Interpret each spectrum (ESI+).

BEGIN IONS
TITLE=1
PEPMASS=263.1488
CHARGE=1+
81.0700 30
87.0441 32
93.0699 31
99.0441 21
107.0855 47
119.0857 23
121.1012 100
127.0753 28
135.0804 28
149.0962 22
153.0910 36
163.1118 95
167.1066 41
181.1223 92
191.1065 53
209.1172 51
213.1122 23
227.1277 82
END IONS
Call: Precursor loses 2 H2O to 227.1277, 3 H2O to 209.1172. Fragments with one fitting formula: 87.0441 C4H7O2+, 81.0700 C6H9+. RT = 118 s

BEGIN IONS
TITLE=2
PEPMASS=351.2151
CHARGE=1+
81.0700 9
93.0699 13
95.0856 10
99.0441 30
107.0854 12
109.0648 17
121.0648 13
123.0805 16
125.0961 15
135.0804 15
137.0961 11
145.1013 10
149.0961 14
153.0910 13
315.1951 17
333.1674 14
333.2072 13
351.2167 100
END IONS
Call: Ion C20H31O5+, likely [M+H]+ of C20H30O5; structure open. Estimated probability 0.72. RT = 143 s.
Assigned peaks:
  m/z 81.0700 C6H9+
  m/z 93.0699 C7H9+
  m/z 95.0856 C7H11+
  m/z 99.0441 C5H7O2+
  m/z 107.0854 C8H11+
  m/z 109.0648 C7H9O+
  m/z 121.0648 C8H9O+
  m/z 123.0805 C8H11O+
  m/z 125.0961 C8H13O+
  m/z 135.0804 C9H11O+
  m/z 137.0961 C9H13O+
  m/z 145.1013 C11H13+
  m/z 149.0961 C10H13O+
  m/z 153.0910 C9H13O2+
  m/z 315.1951 C20H27O3+ (loss of 2 H2O)
  m/z 333.2072 C20H29O4+ (loss of H2O)
  m/z 351.2167 C20H31O5+ precursor

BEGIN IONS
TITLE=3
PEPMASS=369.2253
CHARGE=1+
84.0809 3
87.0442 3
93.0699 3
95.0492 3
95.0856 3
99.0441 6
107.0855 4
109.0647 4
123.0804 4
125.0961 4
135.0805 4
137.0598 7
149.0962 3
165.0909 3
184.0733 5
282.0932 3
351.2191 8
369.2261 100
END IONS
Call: Fragments with one fitting formula: 107.0855 C8H11+, 95.0856 C7H11+, 93.0699 C7H9+, 87.0442 C4H7O2+, 84.0809 C5H10N+. Often a marker: 84.0809 (lysine or pipecolate immonium); isomers are possible. RT = 132 s

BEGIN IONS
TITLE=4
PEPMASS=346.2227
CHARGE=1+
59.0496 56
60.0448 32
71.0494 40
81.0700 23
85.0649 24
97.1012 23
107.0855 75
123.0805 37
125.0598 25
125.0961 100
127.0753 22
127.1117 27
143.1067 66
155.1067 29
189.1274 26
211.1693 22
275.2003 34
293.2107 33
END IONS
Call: Ion formula probably C17H32NO6+. Estimated probability 0.88. RT = 154 s.
Assigned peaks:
  m/z 59.0496 C3H7O+
  m/z 71.0494 C4H7O+
  m/z 81.0700 C6H9+
  m/z 85.0649 C5H9O+
  m/z 97.1012 C7H13+
  m/z 107.0855 C8H11+
  m/z 123.0805 C8H11O+
  m/z 125.0598 C7H9O2+
  m/z 125.0961 C8H13O+
  m/z 127.0753 C7H11O2+
  m/z 127.1117 C8H15O+
  m/z 143.1067 C8H15O2+
  m/z 155.1067 C9H15O2+
  m/z 189.1274 C13H17O+
  m/z 211.1693 C13H23O2+

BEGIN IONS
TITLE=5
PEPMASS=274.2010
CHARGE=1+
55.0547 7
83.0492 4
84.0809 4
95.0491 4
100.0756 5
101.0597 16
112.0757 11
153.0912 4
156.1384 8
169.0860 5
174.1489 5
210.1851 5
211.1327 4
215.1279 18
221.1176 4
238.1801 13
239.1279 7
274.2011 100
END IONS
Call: Ion formula probably C14H28NO4+. Estimated probability 0.63. RT = 116 s.
Assigned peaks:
  m/z 55.0547 C4H7+
  m/z 83.0492 C5H7O+
  m/z 84.0809 C5H10N+
  m/z 95.0491 C6H7O+
  m/z 100.0756 C5H10NO+
  m/z 101.0597 C5H9O2+
  m/z 112.0757 C6H10NO+
  m/z 156.1384 C9H18NO+
  m/z 174.1489 C9H20NO2+
  m/z 210.1851 C13H24NO+ (loss of CH2O2 + H2O)
  m/z 211.1327 C12H19O3+ (loss of C2H9NO)
  m/z 215.1279 C11H19O4+ (loss of C3H9N)
  m/z 238.1801 C14H24NO2+ (loss of 2 H2O)
  m/z 274.2011 C14H28NO4+ precursor

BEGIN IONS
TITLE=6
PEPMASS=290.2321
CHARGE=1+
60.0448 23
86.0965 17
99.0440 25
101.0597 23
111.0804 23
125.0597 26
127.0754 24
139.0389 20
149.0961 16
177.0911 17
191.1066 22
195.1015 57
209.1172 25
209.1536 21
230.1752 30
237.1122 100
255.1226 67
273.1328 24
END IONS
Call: Ion formula probably C15H32NO4+. This scan alone may not settle the call. Estimated probability 0.73. RT = 118 s.
Assigned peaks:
  m/z 99.0440 C5H7O2+
  m/z 101.0597 C5H9O2+
  m/z 111.0804 C7H11O+
  m/z 125.0597 C7H9O2+
  m/z 127.0754 C7H11O2+
  m/z 149.0961 C10H13O+
  m/z 209.1536 C13H21O2+ (loss of C2H11NO2)
  m/z 230.1752 C12H24NO3+ (loss of C3H8O)

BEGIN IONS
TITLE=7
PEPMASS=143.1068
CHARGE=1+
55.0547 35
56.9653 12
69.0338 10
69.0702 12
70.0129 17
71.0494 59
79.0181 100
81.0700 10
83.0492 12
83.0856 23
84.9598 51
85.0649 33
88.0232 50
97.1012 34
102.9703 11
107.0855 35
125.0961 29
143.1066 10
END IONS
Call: Ion C8H15O2+, likely [M+H]+ of C8H14O2; structure open. Estimated probability 0.85. RT = 116 s.
Assigned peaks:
  m/z 55.0547 C4H7+ (loss of C4H8O2)
  m/z 69.0338 C4H5O+ (loss of C4H10O)
  m/z 69.0702 C5H9+ (loss of C3H6O2)
  m/z 71.0494 C4H7O+ (loss of C4H8O)
  m/z 81.0700 C6H9+ (loss of C2H6O2)
  m/z 83.0492 C5H7O+ (loss of C3H8O)
  m/z 83.0856 C6H11+ (loss of C2H4O2)
  m/z 85.0649 C5H9O+ (loss of C3H6O)
  m/z 97.1012 C7H13+ (loss of CH2O2)
  m/z 107.0855 C8H11+ (loss of 2 H2O)
  m/z 125.0961 C8H13O+ (loss of H2O)
  m/z 143.1066 C8H15O2+ precursor

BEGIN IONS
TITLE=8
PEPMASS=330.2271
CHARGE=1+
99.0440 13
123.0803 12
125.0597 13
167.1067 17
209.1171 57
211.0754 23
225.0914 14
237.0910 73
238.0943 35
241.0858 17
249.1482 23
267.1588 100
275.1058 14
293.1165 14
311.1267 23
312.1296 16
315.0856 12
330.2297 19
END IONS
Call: Ion formula C17H32NO5+; adduct and structure open. This scan alone may not settle the call. Some main peaks are unassigned, so the spectrum may be mixed. RT = 137 s

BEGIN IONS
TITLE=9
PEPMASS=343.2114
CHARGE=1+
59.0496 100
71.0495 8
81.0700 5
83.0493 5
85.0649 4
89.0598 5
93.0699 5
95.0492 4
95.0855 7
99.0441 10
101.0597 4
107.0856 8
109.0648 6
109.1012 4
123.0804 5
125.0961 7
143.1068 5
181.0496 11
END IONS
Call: Ion formula probably C18H31O6+. Estimated probability 0.78. RT = 163 s.
Assigned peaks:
  m/z 59.0496 C3H7O+
  m/z 71.0495 C4H7O+
  m/z 81.0700 C6H9+
  m/z 83.0493 C5H7O+
  m/z 85.0649 C5H9O+
  m/z 89.0598 C4H9O2+
  m/z 93.0699 C7H9+
  m/z 95.0492 C6H7O+
  m/z 95.0855 C7H11+
  m/z 99.0441 C5H7O2+
  m/z 101.0597 C5H9O2+
  m/z 107.0856 C8H11+
  m/z 109.0648 C7H9O+
  m/z 109.1012 C8H13+
  m/z 123.0804 C8H11O+
  m/z 125.0961 C8H13O+
  m/z 143.1068 C8H15O2+
  m/z 181.0496 C9H9O4+

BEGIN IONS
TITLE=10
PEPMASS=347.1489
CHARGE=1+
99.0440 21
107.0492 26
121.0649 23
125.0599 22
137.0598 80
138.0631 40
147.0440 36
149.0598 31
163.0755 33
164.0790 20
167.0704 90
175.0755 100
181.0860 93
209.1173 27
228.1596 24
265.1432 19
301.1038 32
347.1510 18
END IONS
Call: Ion C19H23O6+, likely [M+H]+ of C19H22O6; structure open. Estimated probability 0.90. RT = 131 s.
Assigned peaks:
  m/z 99.0440 C5H7O2+
  m/z 107.0492 C7H7O+
  m/z 121.0649 C8H9O+
  m/z 125.0599 C7H9O2+
  m/z 137.0598 C8H9O2+
  m/z 147.0440 C9H7O2+
  m/z 149.0598 C9H9O2+
  m/z 163.0755 C10H11O2+
  m/z 167.0704 C9H11O3+
  m/z 175.0755 C11H11O2+
  m/z 181.0860 C10H13O3+
  m/z 209.1173 C12H17O3+
  m/z 265.1432 C15H21O4+ (loss of C4H2O2)
  m/z 347.1510 C19H23O6+ precursor

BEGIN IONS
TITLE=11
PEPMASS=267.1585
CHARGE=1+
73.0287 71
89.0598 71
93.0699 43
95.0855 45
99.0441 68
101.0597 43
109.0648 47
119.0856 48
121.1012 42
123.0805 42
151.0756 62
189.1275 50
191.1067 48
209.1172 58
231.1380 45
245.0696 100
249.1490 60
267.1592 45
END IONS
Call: Ion C15H23O4+, likely [M+H]+ of C15H22O4; structure open. Estimated probability 0.95. RT = 156 s.
Assigned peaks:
  m/z 73.0287 C3H5O2+
  m/z 93.0699 C7H9+
  m/z 95.0855 C7H11+
  m/z 99.0441 C5H7O2+
  m/z 101.0597 C5H9O2+
  m/z 109.0648 C7H9O+
  m/z 119.0856 C9H11+
  m/z 121.1012 C9H13+
  m/z 123.0805 C8H11O+
  m/z 151.0756 C9H11O2+
  m/z 189.1275 C13H17O+ (loss of C2H6O3)
  m/z 191.1067 C12H15O2+ (loss of C3H8O2)
  m/z 209.1172 C12H17O3+ (loss of C3H6O)
  m/z 231.1380 C15H19O2+ (loss of 2 H2O)
  m/z 249.1490 C15H21O3+ (loss of H2O)
  m/z 267.1592 C15H23O4+ precursor
Chance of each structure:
  Dihydroartemisinin, CC1CCC2C(C)C(O)OC3OC4(C)CCC1C32OO4 as [M+H-H2O]+ (0.17)
  CC1=COC2OC3(C)CCC4C(C)CCC1C24OO3 as [M+H]+ (0.08)
  Xanthoxic acid, CC(C=CC12OC1(C)CC(O)CC2(C)C)=CC(=O)O as [M+H]+ (0.04)
  something else (0.71)

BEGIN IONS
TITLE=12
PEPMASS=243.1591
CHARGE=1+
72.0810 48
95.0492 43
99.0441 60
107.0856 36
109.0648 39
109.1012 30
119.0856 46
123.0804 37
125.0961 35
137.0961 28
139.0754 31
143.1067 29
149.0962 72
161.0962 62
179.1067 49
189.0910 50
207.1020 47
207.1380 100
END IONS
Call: Ion C13H23O4+, likely [M+H]+ of C13H22O4; structure open. Estimated probability 0.90. RT = 117 s.
Assigned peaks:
  m/z 95.0492 C6H7O+
  m/z 99.0441 C5H7O2+
  m/z 107.0856 C8H11+
  m/z 109.0648 C7H9O+
  m/z 109.1012 C8H13+
  m/z 119.0856 C9H11+
  m/z 123.0804 C8H11O+
  m/z 125.0961 C8H13O+
  m/z 137.0961 C9H13O+
  m/z 139.0754 C8H11O2+
  m/z 143.1067 C8H15O2+
  m/z 149.0962 C10H13O+ (loss of C3H10O3)
  m/z 161.0962 C11H13O+ (loss of C2H10O3)
  m/z 179.1067 C11H15O2+ (loss of C2H8O2)
  m/z 207.1380 C13H19O2+ (loss of 2 H2O)

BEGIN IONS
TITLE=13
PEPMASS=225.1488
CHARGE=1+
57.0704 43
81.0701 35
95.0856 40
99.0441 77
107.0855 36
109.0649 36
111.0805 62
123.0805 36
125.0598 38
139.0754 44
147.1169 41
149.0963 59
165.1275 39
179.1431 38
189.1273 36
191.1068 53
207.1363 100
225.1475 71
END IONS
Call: Ion C13H21O3+, likely [M+H]+ of C13H20O3; structure open. Estimated probability 0.88. RT = 152 s.
Assigned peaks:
  m/z 57.0704 C4H9+
  m/z 81.0701 C6H9+
  m/z 95.0856 C7H11+
  m/z 99.0441 C5H7O2+
  m/z 107.0855 C8H11+
  m/z 109.0649 C7H9O+
  m/z 111.0805 C7H11O+
  m/z 123.0805 C8H11O+
  m/z 125.0598 C7H9O2+
  m/z 139.0754 C8H11O2+ (loss of C5H10O)
  m/z 147.1169 C11H15+ (loss of C2H6O3)
  m/z 149.0963 C10H13O+ (loss of C3H8O2)
  m/z 165.1275 C11H17O+ (loss of C2H4O2)
  m/z 179.1431 C12H19O+ (loss of CH2O2)
  m/z 189.1273 C13H17O+ (loss of 2 H2O)
  m/z 191.1068 C12H15O2+ (loss of CH6O)
  m/z 225.1475 C13H21O3+ precursor

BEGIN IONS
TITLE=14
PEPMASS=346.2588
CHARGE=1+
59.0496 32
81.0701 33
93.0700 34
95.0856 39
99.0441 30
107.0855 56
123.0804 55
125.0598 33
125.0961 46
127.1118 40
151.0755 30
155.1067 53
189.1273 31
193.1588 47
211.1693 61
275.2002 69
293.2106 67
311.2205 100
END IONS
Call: Ion formula probably C18H36NO5+. Estimated probability 0.61. RT = 166 s.
Assigned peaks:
  m/z 59.0496 C3H7O+
  m/z 81.0701 C6H9+
  m/z 93.0700 C7H9+
  m/z 95.0856 C7H11+
  m/z 99.0441 C5H7O2+
  m/z 107.0855 C8H11+
  m/z 123.0804 C8H11O+
  m/z 125.0598 C7H9O2+
  m/z 125.0961 C8H13O+
  m/z 127.1118 C8H15O+
  m/z 151.0755 C9H11O2+
  m/z 155.1067 C9H15O2+
  m/z 189.1273 C13H17O+
  m/z 211.1693 C13H23O2+
  m/z 275.2002 C18H27O2+ (loss of H9NO3)
  m/z 293.2106 C18H29O3+ (loss of 2 H2O + NH3)
  m/z 311.2205 C18H31O4+ (loss of H2O + NH3)

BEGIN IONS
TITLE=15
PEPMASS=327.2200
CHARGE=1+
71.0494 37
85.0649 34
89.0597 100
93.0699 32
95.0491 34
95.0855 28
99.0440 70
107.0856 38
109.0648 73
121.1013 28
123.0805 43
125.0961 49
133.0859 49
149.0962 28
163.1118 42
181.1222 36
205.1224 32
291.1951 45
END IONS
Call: Fragments with one fitting formula: 121.1013 C9H13+, 107.0856 C8H11+, 95.0855 C7H11+, 93.0699 C7H9+, 89.0597 C4H9O2+, 71.0494 C4H7O+. Often a marker: 89.0597 (polyethylene glycol unit); isomers are possible. RT = 137 s

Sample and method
Source given for the study: environmental samples
Instrument: Q Exactive
Preparation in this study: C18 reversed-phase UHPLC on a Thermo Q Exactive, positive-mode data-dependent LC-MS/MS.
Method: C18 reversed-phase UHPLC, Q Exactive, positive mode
Study: EMP 500 Metabolomics
